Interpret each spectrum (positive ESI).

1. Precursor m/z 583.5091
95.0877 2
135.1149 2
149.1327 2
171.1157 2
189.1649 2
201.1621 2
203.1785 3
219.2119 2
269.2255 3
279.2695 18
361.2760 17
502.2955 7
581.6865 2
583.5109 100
Ion formula probably C39H67O3+. Retention time: 402 s.
Peak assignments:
  m/z 583.5109 C39H67O3+ (precursor)
  m/z 361.2760 C23H37O3+
  m/z 279.2695 C19H35O+
  m/z 219.2119 C16H27+
  m/z 189.1649 C14H21+
  m/z 149.1327 C11H17+

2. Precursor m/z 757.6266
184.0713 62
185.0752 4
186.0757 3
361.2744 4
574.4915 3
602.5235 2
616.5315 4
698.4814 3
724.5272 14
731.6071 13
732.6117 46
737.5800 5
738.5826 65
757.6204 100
Composition C43H86N2O6P+; not identified further. This scan alone may not settle the call. Retention time: 397 s.

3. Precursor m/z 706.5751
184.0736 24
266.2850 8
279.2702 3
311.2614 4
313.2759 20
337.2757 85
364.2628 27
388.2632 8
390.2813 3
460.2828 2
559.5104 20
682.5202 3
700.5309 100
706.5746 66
Ion formula probably C39H81NO7P+. Likely class: Glycerophospholipids. Retention time: 402 s.
Peak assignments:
  m/z 706.5746 C39H81NO7P+ (precursor)
  m/z 559.5104 C37H67O3+ (loss of C2H14NO4P)
  m/z 337.2757 C21H37O3+
  m/z 313.2759 C19H37O3+
  m/z 266.2850 C18H36N+
  m/z 184.0736 C5H15NO4P+

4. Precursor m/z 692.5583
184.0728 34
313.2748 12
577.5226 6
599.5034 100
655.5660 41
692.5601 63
Likely inorganic or metal-containing ion. Retention time: 384 s.

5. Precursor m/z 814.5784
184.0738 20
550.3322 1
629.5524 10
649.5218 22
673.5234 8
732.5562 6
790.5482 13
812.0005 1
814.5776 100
Tentatively the lipid PC O-40:8;O (C48H82NO8P, [M+H-H2O]+). Retention time: 365 s.
Peak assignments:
  m/z 814.5776 C48H81NO7P+ (precursor)
  m/z 673.5234 C45H69O4+ (loss of C3H12NO3P)
  m/z 629.5524 C41H73O4+ (loss of C7H8NO3P)
  m/z 184.0738 C5H15NO4P+

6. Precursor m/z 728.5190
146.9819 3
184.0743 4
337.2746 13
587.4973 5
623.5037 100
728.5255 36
Ion formula probably C40H73NO8P+. The selected precursor is its M+2 isotope peak. Retention time: 361 s.

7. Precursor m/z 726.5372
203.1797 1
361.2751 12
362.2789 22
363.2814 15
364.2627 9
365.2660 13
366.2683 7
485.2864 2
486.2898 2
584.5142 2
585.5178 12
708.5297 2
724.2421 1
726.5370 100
Losses from the precursor: C2H8NO4P to 585.5178. Retention time: 399 s.

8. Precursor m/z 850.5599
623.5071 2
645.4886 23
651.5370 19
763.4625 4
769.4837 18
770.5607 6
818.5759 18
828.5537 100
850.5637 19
Ion formula probably C47H81NO10P+. This scan alone may not settle the call. Much of the strong signal is not assigned to this ion. Retention time: 355 s.

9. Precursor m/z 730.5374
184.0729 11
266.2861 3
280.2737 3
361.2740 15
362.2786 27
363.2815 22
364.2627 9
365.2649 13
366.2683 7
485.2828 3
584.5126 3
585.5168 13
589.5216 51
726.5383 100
Composition C40H77NO8P+; not identified further. Retention time: 399 s.

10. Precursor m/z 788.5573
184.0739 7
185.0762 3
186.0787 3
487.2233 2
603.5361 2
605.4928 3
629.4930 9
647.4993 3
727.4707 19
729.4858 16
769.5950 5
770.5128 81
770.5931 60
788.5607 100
Composition C44H80NNaO7P+; not identified further. Another ion of the same compound would help confirm this. Much of the strong signal is not assigned to this ion. Retention time: 393 s.

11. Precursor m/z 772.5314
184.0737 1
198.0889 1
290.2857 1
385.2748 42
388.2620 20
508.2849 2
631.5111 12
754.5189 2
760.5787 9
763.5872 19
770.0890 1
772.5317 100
Tentatively the lipid PE O-40:9 (C45H74NO7P, [M+H]+). Retention time: 375 s.
Peak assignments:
  m/z 772.5317 C45H75NO7P+ (precursor)
  m/z 631.5111 C43H67O3+ (loss of C2H8NO4P)
  m/z 508.2849 C27H43NO6P+
  m/z 388.2620 C20H39NO4P+
  m/z 385.2748 C25H37O3+

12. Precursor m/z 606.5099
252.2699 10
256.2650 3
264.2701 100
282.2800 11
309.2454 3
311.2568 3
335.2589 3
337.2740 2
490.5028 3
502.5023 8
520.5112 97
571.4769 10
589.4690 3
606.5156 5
Ion formula probably C37H68NO5+. Retention time: 407 s.
Peak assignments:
  m/z 606.5156 C37H68NO5+ (precursor)
  m/z 520.5112 C34H66NO2+ (loss of C3H2O3)
  m/z 502.5023 C34H64NO+ (loss of C3H4O4)
  m/z 282.2800 C18H36NO+
  m/z 264.2701 C18H34N+
  m/z 252.2699 C17H34N+

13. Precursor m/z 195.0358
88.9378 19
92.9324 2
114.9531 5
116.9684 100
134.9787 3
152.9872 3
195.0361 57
Likely inorganic or metal-containing ion. Retention time: 386 s.

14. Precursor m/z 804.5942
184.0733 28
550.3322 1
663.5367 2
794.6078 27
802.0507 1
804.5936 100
Ion formula probably C47H83NO7P+. This scan alone may not settle the call. Retention time: 400 s.
Peak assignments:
  m/z 804.5936 C47H83NO7P+ (precursor)
  m/z 184.0733 C5H15NO4P+

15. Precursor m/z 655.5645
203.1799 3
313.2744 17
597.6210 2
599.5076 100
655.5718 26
Likely inorganic or metal-containing ion. Retention time: 384 s.

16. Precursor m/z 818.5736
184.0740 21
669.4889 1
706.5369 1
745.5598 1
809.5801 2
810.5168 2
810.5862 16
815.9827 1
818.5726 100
Ion formula probably C47H81NO8P+. Retention time: 355 s.
Peak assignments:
  m/z 818.5726 C47H81NO8P+ (precursor)
  m/z 184.0740 C5H15NO4P+

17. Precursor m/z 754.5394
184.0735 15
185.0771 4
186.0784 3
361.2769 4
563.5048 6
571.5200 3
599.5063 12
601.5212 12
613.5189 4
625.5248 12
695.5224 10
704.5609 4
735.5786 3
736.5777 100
Ion formula probably C42H77NO8P+. Retention time: 389 s.

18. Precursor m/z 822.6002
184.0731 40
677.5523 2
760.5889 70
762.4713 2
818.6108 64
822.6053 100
Ion formula probably C47H85NO8P+. Retention time: 401 s.

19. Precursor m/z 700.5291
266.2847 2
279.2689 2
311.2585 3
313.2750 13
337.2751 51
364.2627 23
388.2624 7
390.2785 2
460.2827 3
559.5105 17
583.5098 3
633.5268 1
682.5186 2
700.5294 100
Tentatively the lipid PE O-34:3 (C39H74NO7P, [M+H]+). Retention time: 402 s.
Peak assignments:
  m/z 700.5294 C39H75NO7P+ (precursor)
  m/z 682.5186 C39H73NO6P+ (loss of H2O)
  m/z 559.5105 C37H67O3+ (loss of C2H8NO4P)
  m/z 460.2827 C23H43NO6P+
  m/z 388.2624 C20H39NO4P+
  m/z 337.2751 C21H37O3+
  m/z 313.2750 C19H37O3+
  m/z 311.2585 C19H35O3+
  m/z 279.2689 C19H35O+

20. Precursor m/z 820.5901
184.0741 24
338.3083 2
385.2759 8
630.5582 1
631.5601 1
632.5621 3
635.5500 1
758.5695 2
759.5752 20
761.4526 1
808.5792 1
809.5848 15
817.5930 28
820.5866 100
Ion formula probably C47H83NO8P+. This scan alone may not settle the call. Retention time: 368 s.

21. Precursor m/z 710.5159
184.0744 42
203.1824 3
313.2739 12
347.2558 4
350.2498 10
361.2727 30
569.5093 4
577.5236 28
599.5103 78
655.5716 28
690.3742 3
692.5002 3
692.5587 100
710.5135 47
Composition C40H73NO7P+; not identified further. This scan alone may not settle the call. Retention time: 384 s.

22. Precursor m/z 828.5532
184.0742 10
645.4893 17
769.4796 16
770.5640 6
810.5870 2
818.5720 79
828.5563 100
Ion formula probably C46H80NNaO8P+. This scan alone may not settle the call. Retention time: 355 s.

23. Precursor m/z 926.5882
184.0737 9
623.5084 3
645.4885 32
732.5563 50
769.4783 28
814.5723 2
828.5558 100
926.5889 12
Ion formula probably C51H86NNaO10P+. Another ion of the same compound would help confirm this. Retention time: 366 s.
Peak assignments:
  m/z 926.5889 C51H86NNaO10P+ (precursor)
  m/z 769.4783 C43H71NaO8P+ (loss of C8H15NO2)

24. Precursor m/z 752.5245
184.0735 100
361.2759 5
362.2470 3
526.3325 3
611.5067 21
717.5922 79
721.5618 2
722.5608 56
Composition C42H75NO8P+; not identified further. Retention time: 370 s.

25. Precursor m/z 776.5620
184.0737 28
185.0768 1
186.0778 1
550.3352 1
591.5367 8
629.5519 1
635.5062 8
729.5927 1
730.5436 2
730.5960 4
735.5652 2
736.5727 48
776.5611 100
Ion formula probably C45H79NO7P+. This scan alone may not settle the call. Retention time: 367 s.

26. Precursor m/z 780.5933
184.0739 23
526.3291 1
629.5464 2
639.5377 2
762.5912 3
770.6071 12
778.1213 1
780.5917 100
Ion formula probably C45H83NO7P+. Retention time: 408 s.
Peak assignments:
  m/z 780.5917 C45H83NO7P+ (precursor)
  m/z 639.5377 C42H71O4+ (loss of C3H12NO3P)
  m/z 526.3291 C28H49NO6P+
  m/z 184.0739 C5H15NO4P+

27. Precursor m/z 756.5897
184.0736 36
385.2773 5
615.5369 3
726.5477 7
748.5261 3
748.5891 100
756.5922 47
Ion formula probably C43H83NO7P+. Much of the strong signal is not assigned to this ion. Retention time: 409 s.

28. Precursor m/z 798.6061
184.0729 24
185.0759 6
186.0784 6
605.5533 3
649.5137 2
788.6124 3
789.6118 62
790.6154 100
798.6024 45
Composition C45H85NO8P+; not identified further. This scan alone may not settle the call. Much of the strong signal is not assigned to this ion. Retention time: 410 s.

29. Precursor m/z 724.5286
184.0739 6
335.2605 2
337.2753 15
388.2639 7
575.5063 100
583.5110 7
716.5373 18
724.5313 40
Ion formula probably C41H75NO7P+. Likely class: Glycerophospholipids. Retention time: 385 s.
Peak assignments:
  m/z 724.5313 C41H75NO7P+ (precursor)
  m/z 583.5110 C39H67O3+ (loss of C2H8NO4P)
  m/z 575.5063 C37H67O4+ (loss of C4H8NO3P)
  m/z 337.2753 C21H37O3+
  m/z 184.0739 C5H15NO4P+

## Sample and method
Sample origin: Rattus norvegicus
Study design: Rats received bilateral rotator cuff tears of the supraspinatus muscle. Muscle lipidomes were profiled at 0, 10, 30 and 60 days after surgery to follow changes over time.
Preparation in this study: Lipid extraction from supraspinatus muscle.
Material: supraspinatus muscle
Health: rotator cuff tear
Time: 10 days after surgery
Setting: right shoulder
Title: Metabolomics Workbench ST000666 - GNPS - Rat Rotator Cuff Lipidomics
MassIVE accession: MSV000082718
